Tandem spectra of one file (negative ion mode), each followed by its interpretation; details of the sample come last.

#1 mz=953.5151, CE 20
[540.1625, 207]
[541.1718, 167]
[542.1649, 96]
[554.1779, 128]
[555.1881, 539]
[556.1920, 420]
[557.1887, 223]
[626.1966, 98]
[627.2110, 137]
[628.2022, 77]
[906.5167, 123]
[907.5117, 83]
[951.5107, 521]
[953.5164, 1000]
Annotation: Losses from the precursor: CH2O2 to 907.5117. It comes off at 4.7 min.

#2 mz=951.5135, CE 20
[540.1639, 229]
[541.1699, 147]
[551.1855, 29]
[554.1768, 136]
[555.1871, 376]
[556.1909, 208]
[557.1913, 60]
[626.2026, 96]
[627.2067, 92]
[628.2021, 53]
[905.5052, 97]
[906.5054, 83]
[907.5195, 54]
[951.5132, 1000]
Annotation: Losses from the precursor: CO2 to 907.5195, CH2O2 to 905.5052. It comes off at 4.7 min.

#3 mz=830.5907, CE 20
[224.0713, 49]
[277.2230, 89]
[278.2203, 80]
[279.2325, 1000] C18H31O2-
[279.3473, 46]
[280.2332, 230]
[281.2415, 861]
[283.2550, 393]
[283.3134, 48]
[506.3177, 130]
[770.5781, 714]
[771.5229, 120] C42H76O10P- loss of C3H9N
[771.5817, 417] C44H84O8P- loss of CHNO2
[772.5645, 179]
Annotation: A weak lead: PC 36:2, C44H84NO8P, [M+HCOO]-. It comes off at 4.6 min.

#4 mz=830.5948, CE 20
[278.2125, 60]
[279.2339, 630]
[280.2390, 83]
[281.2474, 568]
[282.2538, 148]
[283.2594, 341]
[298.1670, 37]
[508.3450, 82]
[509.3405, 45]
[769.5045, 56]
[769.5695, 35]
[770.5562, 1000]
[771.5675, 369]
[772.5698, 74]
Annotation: Ion formula C45H85NO10P-; adduct and structure open. A better scan would help confirm this. Some main peaks are unassigned, so the spectrum may be mixed. It comes off at 4.6 min.

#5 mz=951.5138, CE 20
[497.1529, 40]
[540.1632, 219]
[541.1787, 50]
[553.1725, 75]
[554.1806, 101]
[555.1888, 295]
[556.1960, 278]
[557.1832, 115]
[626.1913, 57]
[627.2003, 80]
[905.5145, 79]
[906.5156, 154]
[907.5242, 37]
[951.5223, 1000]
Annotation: Losses from the precursor: CO2 to 907.5242, CH2O2 to 905.5145. It comes off at 4.6 min.

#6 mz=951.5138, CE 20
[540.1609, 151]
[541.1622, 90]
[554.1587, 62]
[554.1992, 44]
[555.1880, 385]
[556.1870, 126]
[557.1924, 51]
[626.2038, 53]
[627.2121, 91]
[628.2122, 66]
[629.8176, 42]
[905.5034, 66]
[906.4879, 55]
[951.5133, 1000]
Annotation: Losses from the precursor: CH3NO to 906.4879, CH2O2 to 905.5034. It comes off at 4.8 min.

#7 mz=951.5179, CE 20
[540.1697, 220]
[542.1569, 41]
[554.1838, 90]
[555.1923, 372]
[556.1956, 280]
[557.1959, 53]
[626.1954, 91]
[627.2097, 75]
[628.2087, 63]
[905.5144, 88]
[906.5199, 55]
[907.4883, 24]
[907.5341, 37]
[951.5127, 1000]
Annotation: Losses from the precursor: CO2 to 907.5341, CH2O2 to 905.5144. It comes off at 4.8 min.

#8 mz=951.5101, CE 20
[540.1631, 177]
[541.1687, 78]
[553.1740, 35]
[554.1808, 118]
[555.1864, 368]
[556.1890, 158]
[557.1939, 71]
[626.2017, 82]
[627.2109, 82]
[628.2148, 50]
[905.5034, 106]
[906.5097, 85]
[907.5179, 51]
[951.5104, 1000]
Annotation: Losses from the precursor: CO2 to 907.5179, CH2O2 to 905.5034. It comes off at 4.5 min.

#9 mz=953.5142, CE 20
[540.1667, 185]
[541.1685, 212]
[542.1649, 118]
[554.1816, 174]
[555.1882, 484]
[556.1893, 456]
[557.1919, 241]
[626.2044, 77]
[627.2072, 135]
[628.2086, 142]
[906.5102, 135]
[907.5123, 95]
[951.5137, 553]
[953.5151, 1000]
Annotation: Losses from the precursor: CH2O2 to 907.5123. It comes off at 4.5 min.

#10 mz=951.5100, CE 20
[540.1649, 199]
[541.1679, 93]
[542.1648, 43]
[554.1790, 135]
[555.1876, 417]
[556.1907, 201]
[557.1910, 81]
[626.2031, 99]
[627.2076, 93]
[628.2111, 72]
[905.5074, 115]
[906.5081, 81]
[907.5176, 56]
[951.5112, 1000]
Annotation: Losses from the precursor: CO2 to 907.5176, CH2O2 to 905.5074. It comes off at 4.5 min.

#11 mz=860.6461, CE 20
[108.8470, 187]
[119.0270, 116]
[143.0286, 298]
[277.2164, 363] C18H29O2-
[310.3168, 172]
[398.3528, 288]
[408.2187, 91]
[410.3660, 406] C25H48NO3-
[410.3864, 267]
[652.5928, 96] C40H78NO5-
[814.6474, 707] C46H88NO10- loss of CH2O2
[815.6470, 1000]
[822.6361, 444] C44H88NO12- loss of C3H2
[844.4598, 96]
Annotation: Tentative composition C47H90NO12-. It comes off at 4.8 min.

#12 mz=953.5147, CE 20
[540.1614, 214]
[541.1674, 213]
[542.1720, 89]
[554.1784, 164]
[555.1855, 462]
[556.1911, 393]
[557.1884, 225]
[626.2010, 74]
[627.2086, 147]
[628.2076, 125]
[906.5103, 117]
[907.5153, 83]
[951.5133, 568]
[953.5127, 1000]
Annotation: Losses from the precursor: CH2O2 to 907.5153. It comes off at 4.5 min.

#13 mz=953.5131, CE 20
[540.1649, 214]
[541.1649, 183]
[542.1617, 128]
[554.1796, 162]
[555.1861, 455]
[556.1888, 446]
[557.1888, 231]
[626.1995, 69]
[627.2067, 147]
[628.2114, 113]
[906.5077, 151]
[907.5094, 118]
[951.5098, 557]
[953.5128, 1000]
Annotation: Losses from the precursor: CH2O2 to 907.5094. It comes off at 4.5 min.

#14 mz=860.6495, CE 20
[120.0919, 1000]
[179.0636, 286]
[199.1196, 614]
[339.3381, 300]
[382.2645, 428]
[410.3798, 286] C29H48N-
[412.3731, 714]
[769.5594, 271]
Annotation: Ion formula C47H90NO12-; adduct and structure open. Class: Sphingolipids. A better scan would help confirm this. It comes off at 4.8 min.

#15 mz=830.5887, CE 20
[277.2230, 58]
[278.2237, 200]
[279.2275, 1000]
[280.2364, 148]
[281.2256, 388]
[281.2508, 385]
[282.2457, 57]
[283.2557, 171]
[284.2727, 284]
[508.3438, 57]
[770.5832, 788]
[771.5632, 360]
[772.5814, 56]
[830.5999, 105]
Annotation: Ion formula C45H85NO10P-; adduct and structure open. A better scan would help confirm this. It comes off at 4.7 min.

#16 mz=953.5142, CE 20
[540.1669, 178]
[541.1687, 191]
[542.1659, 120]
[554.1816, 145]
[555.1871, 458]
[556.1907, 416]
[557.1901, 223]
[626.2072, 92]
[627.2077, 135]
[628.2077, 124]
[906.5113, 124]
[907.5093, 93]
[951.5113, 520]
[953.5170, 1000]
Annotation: Losses from the precursor: CH2O2 to 907.5093. It comes off at 4.5 min.

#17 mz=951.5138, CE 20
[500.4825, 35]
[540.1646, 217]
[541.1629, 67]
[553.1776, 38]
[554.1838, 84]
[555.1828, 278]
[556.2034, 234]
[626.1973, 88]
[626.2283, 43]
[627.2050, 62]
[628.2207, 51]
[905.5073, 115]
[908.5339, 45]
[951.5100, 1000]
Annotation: Losses from the precursor: CH2O2 to 905.5073. It comes off at 4.6 min.

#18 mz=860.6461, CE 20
[114.9120, 165]
[410.3549, 529]
[454.4183, 165]
[798.6070, 165] C45H84NO10- loss of C2H6O2
[814.6539, 686]
[815.6419, 1000]
Annotation: Ion formula C47H90NO12-; adduct and structure open. A better scan would help confirm this. It comes off at 4.8 min.

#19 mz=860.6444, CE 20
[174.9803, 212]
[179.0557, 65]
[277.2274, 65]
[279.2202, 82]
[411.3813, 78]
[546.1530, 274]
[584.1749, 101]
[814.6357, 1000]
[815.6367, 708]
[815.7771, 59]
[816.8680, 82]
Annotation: Tentative composition C47H90NO12-. Some main peaks are unassigned, so the spectrum may be mixed. It comes off at 4.8 min.

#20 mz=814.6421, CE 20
[101.0252, 93] C4H5O3-
[113.0245, 101] C5H5O3-
[119.0314, 53]
[143.0316, 47]
[179.0506, 75] C13H7O-
[309.3193, 124] C21H41O-
[355.3247, 120]
[410.3647, 838] C25H48NO3-
[411.3642, 201] C29H47O-
[412.3591, 192] C28H46NO-
[634.5880, 44] C44H76NO-
[652.5843, 126] C40H78NO5-
[653.5982, 47]
[814.6412, 1000] C46H88NO10- (precursor)
Annotation: A weak lead: HexCer 40:1;O4, C46H89NO10, [M-H]-. It comes off at 4.8 min.

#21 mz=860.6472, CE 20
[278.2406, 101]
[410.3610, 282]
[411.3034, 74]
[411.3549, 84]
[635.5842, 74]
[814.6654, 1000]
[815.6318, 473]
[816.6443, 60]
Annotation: Ion formula C47H90NO12-; adduct and structure open. A better scan would help confirm this. Some main peaks are unassigned, so the spectrum may be mixed. It comes off at 4.8 min.

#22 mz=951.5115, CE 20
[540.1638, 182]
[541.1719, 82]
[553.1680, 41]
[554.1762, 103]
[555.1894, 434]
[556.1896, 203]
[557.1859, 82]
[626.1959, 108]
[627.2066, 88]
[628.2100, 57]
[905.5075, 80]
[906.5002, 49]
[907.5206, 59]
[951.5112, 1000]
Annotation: Losses from the precursor: CO2 to 907.5206, CH2O2 to 905.5075. It comes off at 4.5 min.

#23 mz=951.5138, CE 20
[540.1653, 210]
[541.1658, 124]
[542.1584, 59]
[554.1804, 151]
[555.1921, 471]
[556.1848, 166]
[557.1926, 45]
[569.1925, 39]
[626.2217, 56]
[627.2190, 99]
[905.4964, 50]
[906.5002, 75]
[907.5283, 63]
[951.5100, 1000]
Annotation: Losses from the precursor: CO2 to 907.5283, CH3NO to 906.5002. It comes off at 4.8 min.

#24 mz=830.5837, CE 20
[277.2193, 63] C18H29O2-
[279.2337, 416] C18H31O2-
[279.2547, 153]
[281.2495, 558] C18H33O2-
[282.2546, 83]
[283.2615, 255] C18H35O2-
[284.2640, 69]
[506.3199, 49] C25H49NO7P-
[769.5516, 106]
[770.5024, 198]
[770.5701, 1000] C43H81NO8P- loss of C2H4O2
[771.5856, 339] C44H84O8P- loss of CHNO2
[772.5841, 89]
[830.5947, 80] C45H85NO10P- (precursor)
Annotation: A weak lead: PC 36:2, C44H84NO8P, [M+HCOO]-. It comes off at 4.6 min.

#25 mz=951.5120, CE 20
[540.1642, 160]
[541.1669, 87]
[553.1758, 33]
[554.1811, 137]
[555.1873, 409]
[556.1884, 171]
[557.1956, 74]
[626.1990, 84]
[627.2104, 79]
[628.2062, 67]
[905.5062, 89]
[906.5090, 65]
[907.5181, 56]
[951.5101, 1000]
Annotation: Losses from the precursor: CO2 to 907.5181, CH2O2 to 905.5062. It comes off at 4.5 min.

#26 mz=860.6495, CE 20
[113.0027, 53]
[113.0165, 84]
[120.1405, 53]
[355.3304, 78]
[410.1547, 65]
[414.2270, 53] C24H32NO5-
[461.2897, 46] C27H41O6-
[635.5642, 70] C40H75O5-
[652.5889, 80] C40H78NO5-
[725.9551, 99]
[798.7979, 59]
[814.6253, 902]
[815.6359, 1000]
[816.6596, 152] C46H90NO10- loss of CO2
Annotation: Ion formula C47H90NO12-; adduct and structure open. A better scan would help confirm this. It comes off at 4.8 min.

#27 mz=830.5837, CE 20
[277.2118, 136]
[278.2157, 61]
[279.2341, 769] C18H31O2-
[280.2263, 90] C17H30NO2-
[280.2430, 158]
[281.2498, 1000] C18H33O2-
[282.2390, 55]
[282.2544, 105]
[283.2610, 333] C18H35O2-
[508.3386, 67] C25H51NO7P-
[769.5708, 92] C44H82O8P- loss of CH3NO2
[770.5702, 811] C43H81NO8P- loss of C2H4O2
[771.5698, 460]
[773.6099, 34]
Annotation: Likely formula C44H84NO8P ([M+HCOO]-, ion C45H85NO10P-). Class: Glycerophospholipids. A better scan would help confirm this. It comes off at 4.6 min.

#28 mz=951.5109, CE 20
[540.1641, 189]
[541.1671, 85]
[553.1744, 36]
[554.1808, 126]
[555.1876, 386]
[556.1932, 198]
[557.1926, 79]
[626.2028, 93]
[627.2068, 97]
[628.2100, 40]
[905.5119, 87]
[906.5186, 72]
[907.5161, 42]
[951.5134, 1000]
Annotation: Losses from the precursor: CO2 to 907.5161, CH2O2 to 905.5119. It comes off at 4.7 min.

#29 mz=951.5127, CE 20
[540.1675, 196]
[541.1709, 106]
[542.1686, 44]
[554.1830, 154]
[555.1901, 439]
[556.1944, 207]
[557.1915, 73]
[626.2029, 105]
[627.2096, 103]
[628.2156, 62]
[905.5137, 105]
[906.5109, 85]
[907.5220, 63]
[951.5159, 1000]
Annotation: Losses from the precursor: CO2 to 907.5220, CH2O2 to 905.5137. It comes off at 4.5 min.

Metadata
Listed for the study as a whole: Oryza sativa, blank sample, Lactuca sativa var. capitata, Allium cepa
MS platform: Waters Xevo G2 Q-Tof
Sample metadata: tissue: leaf, stem; growth med: soil (promix and vermiculite); organism: Cucurbita maxima; cultivar: Ebisu
Project: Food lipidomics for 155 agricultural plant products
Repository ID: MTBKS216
